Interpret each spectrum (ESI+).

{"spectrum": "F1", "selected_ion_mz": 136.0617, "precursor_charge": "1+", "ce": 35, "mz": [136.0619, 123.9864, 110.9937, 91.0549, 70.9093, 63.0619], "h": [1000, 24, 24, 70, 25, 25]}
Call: Ion formula probably C5H6N5+. RT = 10.0 min

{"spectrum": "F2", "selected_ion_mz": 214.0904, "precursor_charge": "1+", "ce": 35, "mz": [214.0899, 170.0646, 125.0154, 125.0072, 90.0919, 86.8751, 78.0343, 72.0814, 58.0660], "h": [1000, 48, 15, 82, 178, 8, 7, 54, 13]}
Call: Fragments with one fitting formula: 90.0919 C4H12NO+, 72.0814 C4H10N+, 58.0660 C3H8N+. Formula candidates: C10H16NO2S+ 0.16. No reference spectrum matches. RT = 11.2 min

{"spectrum": "F3", "selected_ion_mz": 137.0708, "precursor_charge": "1+", "ce": 40, "mz": [137.0712, 105.1328, 81.0706, 72.9433, 67.0552, 62.9827], "h": [1000, 61, 71, 46, 93, 53], "ion": ["C7H9N2O+ (precursor)", "", "C6H9+", "", "C5H7+", ""]}
Call: Ion formula probably C7H9N2O+. RT = 11.4 min

{"spectrum": "F4", "selected_ion_mz": 175.1188, "precursor_charge": "1+", "ce": 35, "mz": [175.1196, 130.0326, 116.0712, 88.0222, 70.0661, 60.0567, 53.9058], "h": [792, 450, 732, 347, 1000, 268, 200], "ion": ["C6H15N4O2+ (precursor)", "", "C5H10NO2+", "", "C4H8N+", "", ""]}
Call: Tentatively Arginine, NC(N)=NCCCC(N)C(=O)O or a related isomer (C6H14N4O2, [M+H]+). Likely class: Carboxylic acids and derivatives. RT = 11.6 min.
Possible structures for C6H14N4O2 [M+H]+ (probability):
  Arginine, NC(N)=NCCCC(N)C(=O)O (38%)
  something else (62%)

{"spectrum": "F5", "selected_ion_mz": 84.0812, "precursor_charge": "1+", "ce": 35, "mz": [84.0813, 82.0657, 69.0581, 67.0549, 56.0502], "h": [1000, 5, 6, 19, 10], "ion": ["C5H10N+ (precursor)", "", "", "C5H7+", "C3H6N+"]}
Call: C5H10N+; most likely C5H9N as [M+H]+. No structure assigned. RT = 11.7 min

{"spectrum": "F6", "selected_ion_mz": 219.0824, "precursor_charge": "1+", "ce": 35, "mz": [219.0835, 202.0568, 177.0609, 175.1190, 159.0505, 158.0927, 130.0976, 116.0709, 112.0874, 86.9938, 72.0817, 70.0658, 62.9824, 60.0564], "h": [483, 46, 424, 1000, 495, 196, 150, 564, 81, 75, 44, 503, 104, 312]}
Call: Fragments with one fitting formula: 70.0658 C4H8N+. No confident formula. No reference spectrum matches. The spectrum may be mixed. RT = 12.1 min

{"spectrum": "F7", "selected_ion_mz": 184.0730, "precursor_charge": "1+", "ce": 35, "mz": [184.0739, 131.9538, 125.0003, 115.8988, 91.9027, 86.0971, 60.0815], "h": [1000, 97, 382, 99, 94, 551, 94], "ion": ["C5H15NO4P+ (precursor)", "", "C2H6O4P+", "", "", "C5H12N+", "C3H10N+"]}
Call: The ion is C5H15NO4P+. RT = 12.8 min.
Possible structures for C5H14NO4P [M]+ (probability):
  Phosphocholine, C[N+](C)(C)CCOP(=O)([O-])O (47%)
  something else (53%)

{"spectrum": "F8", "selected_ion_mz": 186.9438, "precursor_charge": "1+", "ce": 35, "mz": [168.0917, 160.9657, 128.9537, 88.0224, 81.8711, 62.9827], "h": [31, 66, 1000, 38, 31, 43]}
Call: Likely inorganic or metal-containing ion. RT = 13.3 min

{"spectrum": "F9", "selected_ion_mz": 104.0708, "precursor_charge": "1+", "ce": 35, "mz": [104.0714, 86.0609, 86.0028, 62.9299, 60.0818, 58.0661], "h": [670, 895, 222, 334, 346, 1000], "ion": ["C4H10NO2+ (precursor)", "C4H8NO+", "", "", "C3H10N+", "C3H8N+"]}
Call: C4H10NO2+; most likely C4H9NO2 as [M+H]+. No structure assigned. RT = 13.7 min

{"spectrum": "F10", "selected_ion_mz": 162.0758, "precursor_charge": "1+", "ce": 35, "mz": [162.0763, 144.0654, 127.0394, 115.0397, 102.0555, 97.0289, 96.0452, 85.0291, 84.0452, 83.0737, 73.0293, 72.0454, 69.0343, 60.0454], "h": [510, 918, 374, 324, 117, 1000, 122, 225, 338, 109, 121, 119, 209, 147], "ion": ["C6H12NO4+ (precursor)", "C6H10NO3+", "C6H7O3+", "C5H7O3+", "C4H8NO2+", "C5H5O2+", "C5H6NO+", "C4H5O2+", "C4H6NO+", "", "C3H5O2+", "C3H6NO+", "C4H5O+", "C2H6NO+"]}
Call: Tentatively Glucosamine, NC1C(O)OC(CO)C(O)C1O or a related isomer (C6H13NO5, [M+H-H2O]+). RT = 14.3 min.
Possible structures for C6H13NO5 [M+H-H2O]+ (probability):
  Glucosamine, NC1C(O)OC(CO)C(O)C1O (17%)
  1-amino-3,4,5,6-tetrahydroxyhexan-2-one, NCC(=O)C(O)C(O)C(O)CO (15%)
  3-amino-3-deoxy-glucopyranose, NC1C(O)C(O)OC(CO)C1O (9%)
  2-amino-3,4,5,6-tetrahydroxyhexanal, NC(C=O)C(O)C(O)C(O)CO (6%)
  4-amino-2-(hydroxymethyl)oxane-2,3,5-triol, NC1C(O)COC(O)(CO)C1O (4%)
  something else (49%)

{"spectrum": "F11", "selected_ion_mz": 338.3408, "precursor_charge": "1+", "ce": 35, "mz": [135.1166, 121.1012, 114.0918, 111.1170, 109.1016, 100.0762, 97.1016, 97.0652, 95.0859, 85.1016, 83.0861, 81.0705, 71.0862, 69.0705], "h": [374, 341, 330, 414, 309, 318, 987, 297, 528, 357, 1000, 521, 462, 870], "ion": ["C10H15+", "C9H13+", "C6H12NO+", "C8H15+", "C8H13+", "C5H10NO+", "C7H13+", "C6H9O+", "C7H11+", "C6H13+", "C6H11+", "C6H9+", "C5H11+", "C5H9+"]}
Call: C22H44NO+; most likely C22H43NO as [M+H]+. No structure assigned. RT = 14.3 min

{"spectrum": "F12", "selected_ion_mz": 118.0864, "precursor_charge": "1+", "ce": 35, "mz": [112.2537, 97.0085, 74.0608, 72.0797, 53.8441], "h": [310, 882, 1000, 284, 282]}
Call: The ion is C5H12NO2+. Some main peaks are unassigned, so the spectrum may be mixed. RT = 14.4 min

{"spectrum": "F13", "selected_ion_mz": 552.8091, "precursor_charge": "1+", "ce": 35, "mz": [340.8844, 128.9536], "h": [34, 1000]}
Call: Likely inorganic or metal-containing ion. RT = 15.0 min

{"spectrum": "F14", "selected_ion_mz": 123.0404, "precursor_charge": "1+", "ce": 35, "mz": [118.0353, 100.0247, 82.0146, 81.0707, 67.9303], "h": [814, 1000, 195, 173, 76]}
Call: Likely magnesium adduct ion: MgC4H7N2O+. RT = 15.3 min

{"spectrum": "F15", "selected_ion_mz": 104.0708, "precursor_charge": "1+", "ce": 35, "mz": [104.0710, 86.0610, 62.9299, 61.9835, 60.0818, 58.0660], "h": [456, 537, 475, 231, 347, 1000], "ion": ["C4H10NO2+ (precursor)", "C4H8NO+", "", "", "C3H10N+", "C3H8N+"]}
Call: C4H10NO2+; most likely C4H9NO2 as [M+H]+. No structure assigned. RT = 15.3 min.
Possible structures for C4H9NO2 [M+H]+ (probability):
  3-amino-1-hydroxybutan-2-one, CC(N)C(=O)CO (7%)
  azetidin-1-ylmethanediol, OC(O)N1CCC1 (5%)
  something else (88%)

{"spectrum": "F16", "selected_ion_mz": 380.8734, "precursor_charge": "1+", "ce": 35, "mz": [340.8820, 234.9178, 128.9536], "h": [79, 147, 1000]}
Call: Likely inorganic or metal-containing ion. RT = 15.4 min

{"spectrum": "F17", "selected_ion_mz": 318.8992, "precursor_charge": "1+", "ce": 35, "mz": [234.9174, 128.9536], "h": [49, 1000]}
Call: Likely inorganic or metal-containing ion. RT = 15.5 min

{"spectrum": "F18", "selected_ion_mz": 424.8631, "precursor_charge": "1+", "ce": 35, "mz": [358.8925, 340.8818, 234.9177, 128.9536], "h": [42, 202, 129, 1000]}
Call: Likely inorganic or metal-containing ion. RT = 15.5 min

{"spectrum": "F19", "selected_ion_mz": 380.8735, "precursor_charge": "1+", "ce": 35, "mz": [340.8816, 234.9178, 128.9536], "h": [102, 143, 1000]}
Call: Likely inorganic or metal-containing ion. RT = 15.8 min

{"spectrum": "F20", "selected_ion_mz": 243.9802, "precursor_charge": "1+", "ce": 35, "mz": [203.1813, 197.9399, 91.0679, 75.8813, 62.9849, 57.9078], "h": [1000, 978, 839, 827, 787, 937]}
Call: Likely inorganic or metal-containing ion. RT = 16.0 min

{"spectrum": "F21", "selected_ion_mz": 128.0706, "precursor_charge": "1+", "ce": 35, "mz": [111.8345, 84.0817, 84.0450, 74.0973, 68.8460], "h": [106, 391, 1000, 145, 107], "ion": ["", "C5H10N+", "C4H6NO+", "", ""]}
Call: C6H10NO2+; most likely C6H9NO2 as [M+H]+. No structure assigned. RT = 16.1 min

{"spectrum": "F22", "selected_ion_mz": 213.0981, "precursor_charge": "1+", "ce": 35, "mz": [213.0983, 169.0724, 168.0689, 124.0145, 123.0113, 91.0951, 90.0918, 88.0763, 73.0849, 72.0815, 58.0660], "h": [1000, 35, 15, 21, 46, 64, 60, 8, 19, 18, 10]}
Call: The ion is C7H18NO4S+. The selected precursor is its M+1 isotope peak. RT = 16.3 min

{"spectrum": "F23", "selected_ion_mz": 109.1014, "precursor_charge": "1+", "ce": 35, "mz": [109.1016, 81.0706, 67.0549, 67.0399], "h": [1000, 294, 808, 105], "ion": ["C8H13+ (precursor)", "C6H9+", "C5H7+", ""]}
Call: Ion formula probably C8H13+. RT = 16.6 min

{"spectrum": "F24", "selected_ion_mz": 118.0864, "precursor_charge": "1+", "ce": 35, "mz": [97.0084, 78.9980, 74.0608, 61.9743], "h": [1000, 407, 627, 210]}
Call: Ion formula probably C5H12NO2+. Some main peaks are unassigned, so the spectrum may be mixed. RT = 16.9 min

{"spectrum": "F25", "selected_ion_mz": 162.0759, "precursor_charge": "1+", "ce": 35, "mz": [162.0767, 144.0660, 133.1389, 127.0391, 115.0396, 98.0611, 97.0287, 84.0453, 72.0452], "h": [563, 770, 216, 438, 348, 219, 1000, 357, 224], "ion": ["C6H12NO4+ (precursor)", "C6H10NO3+", "", "C6H7O3+", "C5H7O3+", "C5H8NO+", "C5H5O2+", "C4H6NO+", "C3H6NO+"]}
Call: Tentatively Glucosamine, NC1C(O)OC(CO)C(O)C1O or a related isomer (C6H13NO5, [M+H-H2O]+). RT = 17.1 min.
Possible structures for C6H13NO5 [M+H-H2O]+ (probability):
  Glucosamine, NC1C(O)OC(CO)C(O)C1O (16%)
  1-amino-3,4,5,6-tetrahydroxyhexan-2-one, NCC(=O)C(O)C(O)C(O)CO (15%)
  3-amino-3-deoxy-glucopyranose, NC1C(O)C(O)OC(CO)C1O (9%)
  2-amino-3,4,5,6-tetrahydroxyhexanal, NC(C=O)C(O)C(O)C(O)CO (6%)
  4-amino-2-(hydroxymethyl)oxane-2,3,5-triol, NC1C(O)COC(O)(CO)C1O (4%)
  something else (50%)

{"spectrum": "F26", "selected_ion_mz": 175.1187, "precursor_charge": "1+", "ce": 35, "mz": [175.1198, 147.1357, 130.0984, 116.0708, 88.0223, 70.0658, 62.8877, 60.0567, 60.0539], "h": [643, 114, 197, 599, 119, 1000, 109, 412, 99], "ion": ["C6H15N4O2+ (precursor)", "", "C5H12N3O+", "C5H10NO2+", "", "C4H8N+", "", "", ""]}
Call: Tentatively Arginine, NC(N)=NCCCC(N)C(=O)O or a related isomer (C6H14N4O2, [M+H]+). RT = 17.3 min.
Possible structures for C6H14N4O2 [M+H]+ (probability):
  Arginine, NC(N)=NCCCC(N)C(=O)O (33%)
  something else (67%)

{"spectrum": "F27", "selected_ion_mz": 109.1014, "precursor_charge": "1+", "ce": 35, "mz": [109.1016, 81.0708, 67.0550, 66.0230, 64.0257, 63.0289, 50.0543], "h": [1000, 351, 701, 110, 87, 88, 81], "ion": ["C8H13+ (precursor)", "C6H9+", "C5H7+", "", "", "", ""]}
Call: Ion formula probably C8H13+. RT = 17.6 min

{"spectrum": "F28", "selected_ion_mz": 109.1014, "precursor_charge": "1+", "ce": 35, "mz": [109.1017, 81.0707, 75.9747, 67.0549], "h": [695, 399, 111, 1000], "ion": ["C8H13+ (precursor)", "C6H9+", "", "C5H7+"]}
Call: Ion formula probably C8H13+. RT = 18.0 min

{"spectrum": "F29", "selected_ion_mz": 338.3408, "precursor_charge": "1+", "ce": 35, "mz": [276.3275, 208.7612, 156.0530, 146.1538, 135.1169, 100.0766, 97.1017, 85.1016, 83.0863, 81.0706, 76.0133, 71.0864, 69.0706, 57.0709], "h": [465, 464, 410, 399, 422, 462, 1000, 540, 915, 394, 392, 494, 887, 583], "ion": ["", "", "", "C8H20NO+", "C10H15+", "C5H10NO+", "C7H13+", "C6H13+", "C6H11+", "C6H9+", "", "C5H11+", "C5H9+", "C4H9+"]}
Call: Likely the lipid FA 22:1 amide (C22H43NO, [M+H]+). RT = 18.5 min

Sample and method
Sample origin: Homo sapiens
Acquired on: Thermo Q Exactive Orbitrap
This injection: time: day 3; material: primary NK cells from blood; treatment: IL-2 and IL-15 stimulation
Dataset: Primary human and mouse NK cell metabolomics
